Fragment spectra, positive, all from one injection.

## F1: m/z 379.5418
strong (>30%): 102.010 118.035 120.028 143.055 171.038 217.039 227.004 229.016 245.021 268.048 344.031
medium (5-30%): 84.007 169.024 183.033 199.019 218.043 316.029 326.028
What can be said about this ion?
Low-mass fragments fit 171.038 C6H7N2O4+, 84.007 C3H2NO2+. Eluted at 160 s.

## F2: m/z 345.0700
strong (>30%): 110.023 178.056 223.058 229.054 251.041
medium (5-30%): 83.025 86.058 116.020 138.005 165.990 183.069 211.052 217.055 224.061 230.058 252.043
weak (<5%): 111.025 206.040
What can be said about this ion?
Low-mass fragments fit 83.025 C3H3N2O+. Candidate ion formulas, none certain: C10H14N6O6P+ (95% of fragment height). Eluted at 160 s.

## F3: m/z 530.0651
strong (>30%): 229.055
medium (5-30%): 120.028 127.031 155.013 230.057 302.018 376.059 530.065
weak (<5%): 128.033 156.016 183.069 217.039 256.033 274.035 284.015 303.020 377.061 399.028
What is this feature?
Candidate ion formulas, none certain: C13H26NO17P2+ (100% of fragment height). Eluted at 161 s.

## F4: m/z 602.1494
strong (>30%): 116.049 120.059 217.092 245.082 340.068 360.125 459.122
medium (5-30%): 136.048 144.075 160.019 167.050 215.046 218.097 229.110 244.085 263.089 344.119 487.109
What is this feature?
Low-mass fragments fit 144.075 C5H10N3O2+. Candidate ion formulas, none certain: C20H34N3O14P2+ (100% of fragment height). Eluted at 170 s.

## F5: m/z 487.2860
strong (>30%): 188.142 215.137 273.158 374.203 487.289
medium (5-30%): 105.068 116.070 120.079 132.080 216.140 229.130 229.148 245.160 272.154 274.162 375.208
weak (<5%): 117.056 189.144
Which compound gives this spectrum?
C26H39N4O5+; most likely C26H38N4O5 as [M+H]+. No structure assigned. (p = 0.76). Eluted at 177 s.
Fragment ions: 105.068 C8H9+ | 116.070 C5H10NO2+ | 117.056 C5H9O3+ | 120.079 C8H10N+ | 132.080 C9H10N+ | 188.142 C13H18N+ | 215.137 C10H19N2O3+ | 245.160 C10H21N4O3+ | 374.203 C20H28N3O4+ | 487.289 C26H39N4O5+ precursor

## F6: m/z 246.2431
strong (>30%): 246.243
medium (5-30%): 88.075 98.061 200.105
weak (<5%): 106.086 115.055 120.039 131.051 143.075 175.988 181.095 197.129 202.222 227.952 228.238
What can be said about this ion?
Ion formula probably C14H32NO2+. Eluted at 183 s.

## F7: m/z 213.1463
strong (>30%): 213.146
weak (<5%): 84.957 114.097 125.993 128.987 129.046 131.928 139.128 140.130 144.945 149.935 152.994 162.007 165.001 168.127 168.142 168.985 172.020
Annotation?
Ion formula C10H22NaO3+; adduct and structure open. Another ion of the same compound would help confirm this. Eluted at 189 s.

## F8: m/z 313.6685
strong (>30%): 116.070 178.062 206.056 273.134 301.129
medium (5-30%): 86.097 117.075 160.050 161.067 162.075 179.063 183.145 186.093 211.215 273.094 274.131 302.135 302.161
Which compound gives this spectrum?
Low-mass fragments fit 86.097 C5H12N+. Eluted at 190 s.

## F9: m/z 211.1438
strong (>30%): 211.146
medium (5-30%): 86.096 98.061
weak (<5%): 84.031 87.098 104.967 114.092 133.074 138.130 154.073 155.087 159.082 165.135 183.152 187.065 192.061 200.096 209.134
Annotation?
[M+H]+ of C11H18N2O2; a weak lead is Cyclo(proline-leucine), CC(C)CC1NC(=O)C2CCCN2C1=O or something close to it. Eluted at 191 s.

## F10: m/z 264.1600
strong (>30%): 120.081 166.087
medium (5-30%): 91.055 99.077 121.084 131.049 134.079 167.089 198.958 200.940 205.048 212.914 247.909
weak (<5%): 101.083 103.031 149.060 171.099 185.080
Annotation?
C15H22NO3+; most likely C15H21NO3 as [M+H]+. No structure assigned. A better scan would help confirm this. (p = 0.85). Eluted at 197 s.
Chance of each structure for C15H21NO3 [M+H]+: 11% Phe-C6:0, CCCCCC(=O)NC(Cc1ccccc1)C(=O)O | 11% 2-(4-methylpentanoylamino)-3-phenylpropanoic acid, CC(C)CCC(=O)NC(Cc1ccccc1)C(=O)O | 78% something else
Fragment ions: 91.055 C7H7+ | 120.081 C8H10N+ | 131.049 C9H7O+ | 149.060 C9H9O2+ | 166.087 C9H12NO2+ loss of C6H10O

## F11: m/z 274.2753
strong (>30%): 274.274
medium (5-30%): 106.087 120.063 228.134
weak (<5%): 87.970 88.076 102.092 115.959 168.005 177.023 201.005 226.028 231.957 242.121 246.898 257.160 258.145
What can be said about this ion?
Ion formula probably C16H36NO2+. Eluted at 210 s.

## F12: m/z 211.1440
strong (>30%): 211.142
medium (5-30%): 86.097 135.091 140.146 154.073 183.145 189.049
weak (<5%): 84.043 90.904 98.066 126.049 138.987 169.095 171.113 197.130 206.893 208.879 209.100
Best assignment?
C11H19N2O2+; most likely C11H18N2O2 as [M+H]+. No structure assigned. Eluted at 213 s.

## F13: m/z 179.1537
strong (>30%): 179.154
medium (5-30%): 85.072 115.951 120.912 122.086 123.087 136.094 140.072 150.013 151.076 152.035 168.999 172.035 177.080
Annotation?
Ion formula C11H19N2+; adduct and structure open. A better scan would help confirm this. Eluted at 220 s.

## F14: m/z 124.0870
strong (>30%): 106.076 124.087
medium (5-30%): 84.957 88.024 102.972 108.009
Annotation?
Ion formula probably C6H10N3+. A better scan would help confirm this. Eluted at 231 s.

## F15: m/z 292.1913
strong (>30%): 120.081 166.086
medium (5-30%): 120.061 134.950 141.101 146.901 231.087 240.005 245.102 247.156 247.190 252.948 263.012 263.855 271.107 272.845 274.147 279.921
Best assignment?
[M+H]+ of C17H25NO3; a weak lead is Phe-C8:0, CCCCCCCC(=O)NC(Cc1ccccc1)C(=O)O or something close to it. (p = 0.58). Eluted at 233 s.
Chance of each structure for C17H25NO3 [M+H]+: 38% Phe-C8:0, CCCCCCCC(=O)NC(Cc1ccccc1)C(=O)O | 62% something else
Fragment ions: 120.081 C8H10N+ | 166.086 C9H12NO2+

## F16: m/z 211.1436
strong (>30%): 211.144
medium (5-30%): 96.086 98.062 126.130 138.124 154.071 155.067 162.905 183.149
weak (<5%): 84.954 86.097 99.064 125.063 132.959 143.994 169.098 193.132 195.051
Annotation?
C11H19N2O2+; most likely C11H18N2O2 as [M+H]+. No structure assigned. Eluted at 234 s.

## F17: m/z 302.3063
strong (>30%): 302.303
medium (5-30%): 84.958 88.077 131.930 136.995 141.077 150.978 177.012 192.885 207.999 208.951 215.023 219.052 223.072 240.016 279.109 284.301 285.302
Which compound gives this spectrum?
Ion formula C18H40NO2+; adduct and structure open. A better scan would help confirm this. Eluted at 242 s.

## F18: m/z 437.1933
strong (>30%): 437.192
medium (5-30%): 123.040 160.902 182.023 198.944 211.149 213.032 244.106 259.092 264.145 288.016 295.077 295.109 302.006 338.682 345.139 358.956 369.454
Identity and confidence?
Ion formula probably C24H30NaO6+. Another ion of the same compound would help confirm this. Eluted at 243 s.

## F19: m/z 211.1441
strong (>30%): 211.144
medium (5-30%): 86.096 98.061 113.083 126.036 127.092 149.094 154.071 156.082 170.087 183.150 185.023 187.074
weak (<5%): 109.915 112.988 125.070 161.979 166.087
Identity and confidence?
C11H19N2O2+; most likely C11H18N2O2 as [M+H]+. No structure assigned. Eluted at 274 s.

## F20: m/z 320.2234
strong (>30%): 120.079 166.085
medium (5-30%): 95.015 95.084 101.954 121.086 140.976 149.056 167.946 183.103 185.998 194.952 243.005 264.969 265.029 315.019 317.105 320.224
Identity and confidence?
[M+H]+ of C19H29NO3; best candidate, uncertain: Phe-C10:0, CCCCCCCCCC(=O)NC(Cc1ccccc1)C(=O)O. (p = 0.56). Eluted at 275 s.
Chance of each structure for C19H29NO3 [M+H]+: 56% Phe-C10:0, CCCCCCCCCC(=O)NC(Cc1ccccc1)C(=O)O | 16% 2-(3,7-dimethyloctanoylamino)-3-phenylpropanoic acid, CC(C)CCCC(C)CC(=O)NC(Cc1ccccc1)C(=O)O | 28% something else
Fragment ions: 120.079 C8H10N+ | 121.086 C5H13O3+ | 166.085 C9H12NO2+ | 183.103 C10H15O3+ | 320.224 C19H30NO3+ precursor

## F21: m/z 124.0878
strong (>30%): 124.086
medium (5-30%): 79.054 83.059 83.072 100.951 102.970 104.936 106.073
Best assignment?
Ion formula probably C6H10N3+. A better scan would help confirm this. Eluted at 296 s.

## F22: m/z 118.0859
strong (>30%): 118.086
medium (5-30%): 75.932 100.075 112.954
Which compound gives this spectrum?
Ion formula C5H12NO2+; adduct and structure open. Eluted at 300 s.

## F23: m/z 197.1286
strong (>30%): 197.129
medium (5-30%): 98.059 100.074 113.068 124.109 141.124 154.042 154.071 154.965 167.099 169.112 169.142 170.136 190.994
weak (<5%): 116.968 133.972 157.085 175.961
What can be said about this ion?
Ion formula C10H17N2O2+; adduct and structure open. A better scan would help confirm this. Eluted at 315 s.

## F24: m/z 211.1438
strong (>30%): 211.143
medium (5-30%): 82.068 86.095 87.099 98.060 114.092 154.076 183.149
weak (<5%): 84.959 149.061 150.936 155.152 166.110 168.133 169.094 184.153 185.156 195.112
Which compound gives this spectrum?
[M+H]+ of C11H18N2O2; a weak lead is Cyclo(proline-leucine), CC(C)CC1NC(=O)C2CCCN2C1=O or something close to it. (p = 0.65). Eluted at 325 s.
Chance of each structure for C11H18N2O2 [M+H]+: 43% Cyclo(proline-leucine), CC(C)CC1NC(=O)C2CCCN2C1=O | 3% CCCCC1NC(=O)C2CCCN2C1=O | 54% something else
Fragment ions: 86.095 C5H12N+ | 98.060 C5H8NO+ | 114.092 C6H12NO+ loss of C5H7NO | 155.152 C9H19N2+ loss of C2O2 | 183.149 C10H19N2O+ loss of CO | 195.112 C10H15N2O2+ loss of CH4 | 211.143 C11H19N2O2+ precursor

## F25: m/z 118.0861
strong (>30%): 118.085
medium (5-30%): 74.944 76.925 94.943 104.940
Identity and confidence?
Ion formula probably C5H12NO2+. Eluted at 340 s.

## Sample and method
Study organism: Escherichia coli
MS platform: maXis 4G
Sample: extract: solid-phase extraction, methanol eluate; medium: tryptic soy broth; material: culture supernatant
Study: AMG Bloom Attack
